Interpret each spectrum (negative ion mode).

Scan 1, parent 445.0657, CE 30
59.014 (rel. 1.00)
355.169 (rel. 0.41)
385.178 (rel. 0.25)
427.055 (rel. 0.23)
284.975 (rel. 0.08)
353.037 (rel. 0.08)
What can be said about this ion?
No confident formula. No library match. The spectrum may be mixed. RT 75 s.

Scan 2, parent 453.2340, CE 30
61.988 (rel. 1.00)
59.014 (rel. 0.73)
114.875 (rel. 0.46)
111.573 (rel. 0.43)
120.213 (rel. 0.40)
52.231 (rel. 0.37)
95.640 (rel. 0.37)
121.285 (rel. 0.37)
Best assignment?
Tentative composition C20H37O11-. Another ion of the same compound would help confirm this. Much of the strong signal is not assigned to this ion. RT 75 s.

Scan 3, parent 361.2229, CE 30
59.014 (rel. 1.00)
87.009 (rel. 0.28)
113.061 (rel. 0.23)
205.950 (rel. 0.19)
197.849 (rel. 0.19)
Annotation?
No confident formula. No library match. The spectrum may be mixed. RT 77 s.

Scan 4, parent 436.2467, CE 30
436.247 (rel. 1.00) C20H39NO7P- precursor
171.006 (rel. 0.19) C3H8O6P-
152.995 (rel. 0.17) C3H6O5P-
61.988 (rel. 0.10)
78.959 (rel. 0.08) O3P-
362.213 (rel. 0.05)
53.937 (rel. 0.04)
340.943 (rel. 0.04)
What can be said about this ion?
Tentative composition C20H39NO7P-. Likely class: Glycerophospholipids. RT 78 s.

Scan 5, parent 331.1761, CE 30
59.014 (rel. 1.00) C2H3O2-
271.119 (rel. 0.13) C13H19O6-
331.178 (rel. 0.12) C16H27O7- precursor
123.334 (rel. 0.08)
Which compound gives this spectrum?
Ion formula C16H27O7-; adduct and structure open. A better scan would help confirm this. The spectrum may be mixed. RT 78 s.

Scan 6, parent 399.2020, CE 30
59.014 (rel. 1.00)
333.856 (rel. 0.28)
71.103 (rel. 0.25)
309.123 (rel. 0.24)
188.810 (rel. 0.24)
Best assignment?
Tentative composition C20H31O8-. Much of the strong signal is not assigned to this ion. The spectrum may be mixed. RT 78 s.

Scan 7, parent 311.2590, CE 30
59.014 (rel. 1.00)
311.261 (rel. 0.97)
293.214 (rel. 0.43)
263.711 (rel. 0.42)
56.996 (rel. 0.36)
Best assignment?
Ion formula C19H35O3-; adduct and structure open. The spectrum may be mixed. RT 79 s.

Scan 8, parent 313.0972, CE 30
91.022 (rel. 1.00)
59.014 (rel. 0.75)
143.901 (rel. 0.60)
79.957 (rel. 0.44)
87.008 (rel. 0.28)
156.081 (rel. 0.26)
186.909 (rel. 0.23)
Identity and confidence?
No confident formula. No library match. The spectrum may be mixed. RT 82 s.

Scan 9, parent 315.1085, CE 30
59.014 (rel. 1.00) C2H3O2-
91.022 (rel. 0.50)
71.050 (rel. 0.33) C4H7O-
289.985 (rel. 0.18)
100.907 (rel. 0.16)
Annotation?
Tentative composition C14H19O8-. Another ion of the same compound would help confirm this. The spectrum may be mixed. RT 89 s.

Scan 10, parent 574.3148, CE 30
275.202 (rel. 1.00) C18H27O2-
500.277 (rel. 0.32) C25H43NO7P-
224.071 (rel. 0.18) C14H10NO2-
61.988 (rel. 0.16)
474.181 (rel. 0.10)
402.961 (rel. 0.09)
What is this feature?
Tentative composition C28H49NO9P-. RT 90 s.

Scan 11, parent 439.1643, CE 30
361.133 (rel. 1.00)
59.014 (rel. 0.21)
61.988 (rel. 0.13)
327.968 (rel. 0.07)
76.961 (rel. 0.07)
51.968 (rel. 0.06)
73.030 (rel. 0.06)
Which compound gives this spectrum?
No confident formula. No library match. The spectrum may be mixed. RT 92 s.

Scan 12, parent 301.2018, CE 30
59.014 (rel. 1.00) C2H3O2-
228.760 (rel. 0.26)
86.659 (rel. 0.24)
Identity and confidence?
Ion formula C16H29O5-; adduct and structure open. A better scan would help confirm this. The spectrum may be mixed. RT 92 s.

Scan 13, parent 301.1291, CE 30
59.014 (rel. 1.00) C2H3O2-
87.009 (rel. 0.39) C3H3O3-
67.228 (rel. 0.25)
118.832 (rel. 0.25)
77.186 (rel. 0.21)
What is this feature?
Ion formula C14H21O7-; adduct and structure open. The spectrum may be mixed. RT 93 s.

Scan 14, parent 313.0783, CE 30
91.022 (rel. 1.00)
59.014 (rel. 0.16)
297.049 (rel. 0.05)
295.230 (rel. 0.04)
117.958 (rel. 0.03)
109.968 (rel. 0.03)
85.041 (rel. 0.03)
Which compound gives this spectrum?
Ranked ion formulas (unconfirmed): C11H21O6S2- (67% of fragment height). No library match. The spectrum may be mixed. RT 94 s.

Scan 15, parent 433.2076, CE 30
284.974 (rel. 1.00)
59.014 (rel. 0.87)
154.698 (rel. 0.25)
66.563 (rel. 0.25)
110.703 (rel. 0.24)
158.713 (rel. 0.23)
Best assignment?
Tentative composition C20H33O10-. A better scan would help confirm this. Much of the strong signal is not assigned to this ion. The spectrum may be mixed. RT 94 s.

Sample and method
Organism or sample type: Caenorhabditis elegans
Mass spectrometer: Thermo Orbitrap ID-X Tribrid
Material: whole worms (day 1 adults)
Genotype: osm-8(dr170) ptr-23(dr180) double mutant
Medium: NGM plates with OP50, 51 mM NaCl
Time: day 1 adult
Method: negative mode lipidomics, C18
This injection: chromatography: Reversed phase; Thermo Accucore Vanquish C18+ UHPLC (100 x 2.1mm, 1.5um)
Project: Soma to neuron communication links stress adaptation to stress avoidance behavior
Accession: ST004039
